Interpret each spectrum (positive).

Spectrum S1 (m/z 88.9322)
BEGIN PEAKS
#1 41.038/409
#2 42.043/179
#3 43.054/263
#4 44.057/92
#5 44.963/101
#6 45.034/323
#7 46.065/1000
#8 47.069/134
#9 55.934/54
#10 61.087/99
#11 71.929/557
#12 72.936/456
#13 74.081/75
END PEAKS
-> Probably not a sample metabolite as such: iron adduct ion, FeHO2+.

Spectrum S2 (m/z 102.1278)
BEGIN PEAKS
#1 41.039/70 [C3H5+ (C3H11N lost)]
#2 44.049/54 [C2H6N+ (C4H10 lost)]
#3 46.065/440 [C2H8N+ (C4H8 lost)]
#4 57.070/57 [C4H9+ (C2H7N lost)]
#5 58.065/1000 [C3H8N+ (C3H8 lost)]
#6 72.081/142 [C4H10N+ (C2H6 lost)]
#7 72.936/41
#8 74.096/466 [C4H12N+ (C2H4 lost)]
#9 102.128/431 [precursor]
END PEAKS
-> [M+H]+ of C6H15N, probably Triethylamine, CCN(CC)CC. Likely class: Organonitrogen compounds.
Chance of each structure for C6H15N [M+H]+: Triethylamine, CCN(CC)CC, p=80% | something else, p=20%

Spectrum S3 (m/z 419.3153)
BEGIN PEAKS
#1 57.070/332 [C4H9+]
#2 71.086/1000 [C5H11+]
#3 85.102/293 [C6H13+]
#4 86.104/44
#5 88.977/45
#6 128.149/55
#7 149.024/441 [C8H5O3+]
#8 237.073/69
#9 325.841/69
#10 329.665/80
END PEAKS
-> Best ion formula, uncertain: C26H43O4+. This spectrum alone may not be enough to confirm it.

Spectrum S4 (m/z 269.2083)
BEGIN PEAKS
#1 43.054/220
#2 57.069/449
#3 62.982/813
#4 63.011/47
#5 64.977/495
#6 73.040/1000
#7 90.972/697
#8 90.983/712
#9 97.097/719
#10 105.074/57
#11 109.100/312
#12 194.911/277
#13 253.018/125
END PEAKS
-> Low-mass fragments fit 57.069 C4H9+, 43.054 C3H7+. Formula: undetermined. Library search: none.

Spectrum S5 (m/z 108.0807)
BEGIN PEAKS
#1 41.039/122 [C3H5+ (C4H5N lost)]
#2 42.035/55 [C2H4N+ (C5H6 lost)]
#3 53.040/36
#4 65.039/141 [C5H5+ (C2H5N lost)]
#5 66.047/40
#6 67.040/31
#7 67.054/174 [C5H7+ (C2H3N lost)]
#8 72.938/13
#9 78.034/21 [C5H4N+ (C2H6 lost)]
#10 79.053/19 [C6H7+ (CH3N lost)]
#11 80.049/32 [C5H6N+ (C2H4 lost)]
#12 81.034/16
#13 81.057/29
#14 91.056/7
#15 92.048/122 [C6H6N+ (CH4 lost)]
#16 93.058/108
#17 108.080/1000 [precursor]
END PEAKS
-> Best ion formula, uncertain: C7H10N+. This spectrum alone may not be enough to confirm it.

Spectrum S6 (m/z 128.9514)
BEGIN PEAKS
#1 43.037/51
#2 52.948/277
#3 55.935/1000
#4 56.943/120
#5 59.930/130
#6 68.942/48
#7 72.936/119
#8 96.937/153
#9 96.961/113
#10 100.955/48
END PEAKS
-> Reads as inorganic or metal-containing ion.

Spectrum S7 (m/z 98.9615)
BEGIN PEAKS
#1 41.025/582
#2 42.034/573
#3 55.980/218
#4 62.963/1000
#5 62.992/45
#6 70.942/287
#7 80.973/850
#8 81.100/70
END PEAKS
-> Reads as inorganic or metal-containing ion.

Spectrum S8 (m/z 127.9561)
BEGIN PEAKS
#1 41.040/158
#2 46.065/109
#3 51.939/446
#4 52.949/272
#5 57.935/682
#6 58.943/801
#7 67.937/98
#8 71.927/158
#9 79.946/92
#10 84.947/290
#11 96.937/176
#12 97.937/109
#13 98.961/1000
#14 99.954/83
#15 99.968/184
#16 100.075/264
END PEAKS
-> Reads as inorganic or metal-containing ion.

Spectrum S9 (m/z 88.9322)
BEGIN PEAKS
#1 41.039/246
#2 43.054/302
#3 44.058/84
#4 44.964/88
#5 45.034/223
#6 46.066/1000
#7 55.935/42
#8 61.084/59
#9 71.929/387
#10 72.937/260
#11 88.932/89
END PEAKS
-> Probably not a sample metabolite as such: iron adduct ion, FeHO2+.

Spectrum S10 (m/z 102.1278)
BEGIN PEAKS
#1 41.039/109 [C3H5+ (C3H11N lost)]
#2 44.050/105 [C2H6N+ (C4H10 lost)]
#3 46.065/325 [C2H8N+ (C4H8 lost)]
#4 57.070/250 [C4H9+ (C2H7N lost)]
#5 58.065/1000 [C3H8N+ (C3H8 lost)]
#6 72.081/155 [C4H10N+ (C2H6 lost)]
#7 74.096/901 [C4H12N+ (C2H4 lost)]
#8 102.128/514 [precursor]
END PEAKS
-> [M+H]+ of C6H15N, probably Triethylamine, CCN(CC)CC. Likely class: Organonitrogen compounds.
Chance of each structure for C6H15N [M+H]+: Triethylamine, CCN(CC)CC, p=80% | something else, p=20%

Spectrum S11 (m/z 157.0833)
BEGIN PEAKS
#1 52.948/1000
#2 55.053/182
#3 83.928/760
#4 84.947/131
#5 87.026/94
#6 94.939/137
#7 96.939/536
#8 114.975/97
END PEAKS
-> Reads as inorganic or metal-containing ion.

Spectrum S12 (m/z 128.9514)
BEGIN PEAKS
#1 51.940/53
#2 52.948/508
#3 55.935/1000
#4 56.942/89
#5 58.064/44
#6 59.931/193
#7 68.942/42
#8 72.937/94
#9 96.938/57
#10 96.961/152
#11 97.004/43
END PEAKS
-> Reads as inorganic or metal-containing ion.

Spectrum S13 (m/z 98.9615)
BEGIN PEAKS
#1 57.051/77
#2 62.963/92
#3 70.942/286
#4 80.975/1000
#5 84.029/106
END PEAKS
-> Reads as inorganic or metal-containing ion.

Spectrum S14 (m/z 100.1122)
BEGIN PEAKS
#1 41.039/137 [C3H5+ (C3H9N lost)]
#2 44.013/64
#3 44.050/562 [C2H6N+ (C4H8 lost)]
#4 55.055/537 [C4H7+ (C2H7N lost)]
#5 56.942/75
#6 58.029/1000
#7 58.066/73 [C3H8N+ (C3H6 lost)]
#8 69.033/61
#9 71.929/169
#10 72.081/429 [C4H10N+ (C2H4 lost)]
#11 72.937/129
#12 83.083/40
#13 100.111/162 [precursor]
END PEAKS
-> Best ion formula, uncertain: C6H14N+. This spectrum alone may not be enough to confirm it.
Chance of each structure for C6H13N [M+H]+: CC1CCCCN1, p=9% | Cyclohexylamine, NC1CCCCC1, p=5% | something else, p=86%

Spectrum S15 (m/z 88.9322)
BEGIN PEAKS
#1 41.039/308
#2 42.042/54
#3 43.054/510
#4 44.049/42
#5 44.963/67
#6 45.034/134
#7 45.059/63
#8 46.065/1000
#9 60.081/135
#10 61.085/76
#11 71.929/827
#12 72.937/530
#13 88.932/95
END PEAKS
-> Probably not a sample metabolite as such: iron adduct ion, FeHO2+.

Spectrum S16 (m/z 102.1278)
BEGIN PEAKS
#1 41.039/78 [C3H5+ (C3H11N lost)]
#2 44.050/169 [C2H6N+ (C4H10 lost)]
#3 46.065/350 [C2H8N+ (C4H8 lost)]
#4 57.071/111
#5 58.065/1000 [C3H8N+ (C3H8 lost)]
#6 72.081/136 [C4H10N+ (C2H6 lost)]
#7 74.060/43
#8 74.096/304 [C4H12N+ (C2H4 lost)]
#9 102.128/579 [precursor]
END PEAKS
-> [M+H]+ of C6H15N, probably Triethylamine, CCN(CC)CC. Likely class: Organonitrogen compounds.
Chance of each structure for C6H15N [M+H]+: Triethylamine, CCN(CC)CC, p=80% | something else, p=20%

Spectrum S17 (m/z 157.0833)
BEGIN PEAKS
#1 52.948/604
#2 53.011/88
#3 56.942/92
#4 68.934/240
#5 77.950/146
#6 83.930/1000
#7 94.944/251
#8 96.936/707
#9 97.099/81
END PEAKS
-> Reads as inorganic or metal-containing ion.

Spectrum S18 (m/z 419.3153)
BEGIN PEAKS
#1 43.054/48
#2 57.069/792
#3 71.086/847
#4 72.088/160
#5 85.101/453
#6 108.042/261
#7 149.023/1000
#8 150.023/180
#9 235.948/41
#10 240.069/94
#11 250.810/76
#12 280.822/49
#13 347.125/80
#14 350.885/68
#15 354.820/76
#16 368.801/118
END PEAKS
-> Formula candidates: C26H43O4+ (53% of fragment height). Top candidate: [M+H]+ of C26H42O4. Assuming C26H43O4+: main product ions: 149.023 C8H5O3+, 85.101 C6H13+, 71.086 C5H11+, 57.069 C4H9+, 43.054 C3H7+. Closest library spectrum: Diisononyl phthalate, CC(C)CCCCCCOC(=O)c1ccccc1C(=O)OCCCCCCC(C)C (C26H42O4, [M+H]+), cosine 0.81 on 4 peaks; too weak to name it.

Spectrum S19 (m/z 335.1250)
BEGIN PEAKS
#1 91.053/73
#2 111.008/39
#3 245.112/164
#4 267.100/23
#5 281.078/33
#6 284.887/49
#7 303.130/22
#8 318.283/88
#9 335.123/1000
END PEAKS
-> C19H20NaO4+; most likely C19H20O4 as [M+Na]+. No structure assigned.

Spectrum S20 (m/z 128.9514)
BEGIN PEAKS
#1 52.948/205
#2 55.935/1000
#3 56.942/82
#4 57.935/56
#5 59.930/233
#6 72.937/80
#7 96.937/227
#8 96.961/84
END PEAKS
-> Reads as inorganic or metal-containing ion.

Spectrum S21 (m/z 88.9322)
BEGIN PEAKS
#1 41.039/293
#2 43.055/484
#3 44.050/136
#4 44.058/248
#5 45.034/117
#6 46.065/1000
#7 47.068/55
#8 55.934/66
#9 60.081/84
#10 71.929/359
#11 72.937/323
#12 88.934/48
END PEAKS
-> Probably not a sample metabolite as such: iron adduct ion, FeHO2+.

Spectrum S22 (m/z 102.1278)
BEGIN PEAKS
#1 44.050/98 [C2H6N+ (C4H10 lost)]
#2 46.029/50
#3 46.065/390 [C2H8N+ (C4H8 lost)]
#4 57.070/86 [C4H9+ (C2H7N lost)]
#5 58.066/1000 [C3H8N+ (C3H8 lost)]
#6 72.080/208 [C4H10N+ (C2H6 lost)]
#7 74.097/468 [C4H12N+ (C2H4 lost)]
#8 102.128/489 [precursor]
END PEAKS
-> [M+H]+ of C6H15N, probably Triethylamine, CCN(CC)CC. Likely class: Organonitrogen compounds.
Chance of each structure for C6H15N [M+H]+: Triethylamine, CCN(CC)CC, p=80% | something else, p=20%

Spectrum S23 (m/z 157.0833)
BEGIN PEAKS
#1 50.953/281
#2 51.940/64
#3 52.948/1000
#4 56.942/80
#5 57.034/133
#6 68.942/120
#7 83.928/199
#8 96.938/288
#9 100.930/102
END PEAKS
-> Reads as inorganic or metal-containing ion.

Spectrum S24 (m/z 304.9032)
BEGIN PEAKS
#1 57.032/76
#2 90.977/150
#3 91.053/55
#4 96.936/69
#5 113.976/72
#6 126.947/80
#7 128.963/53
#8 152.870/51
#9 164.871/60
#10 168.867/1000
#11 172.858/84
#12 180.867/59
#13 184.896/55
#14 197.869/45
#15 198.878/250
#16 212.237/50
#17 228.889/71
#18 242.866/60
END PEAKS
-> Reads as inorganic or metal-containing ion.

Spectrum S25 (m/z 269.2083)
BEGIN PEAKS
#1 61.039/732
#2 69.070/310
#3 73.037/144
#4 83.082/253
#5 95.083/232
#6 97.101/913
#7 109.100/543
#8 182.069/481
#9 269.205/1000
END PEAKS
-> Low-mass fragments fit 69.070 C5H9+. Formula: undetermined. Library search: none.

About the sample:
Source: Homo sapiens
Mass spectrometer: 6545 Q-TOF LC/MS
Title: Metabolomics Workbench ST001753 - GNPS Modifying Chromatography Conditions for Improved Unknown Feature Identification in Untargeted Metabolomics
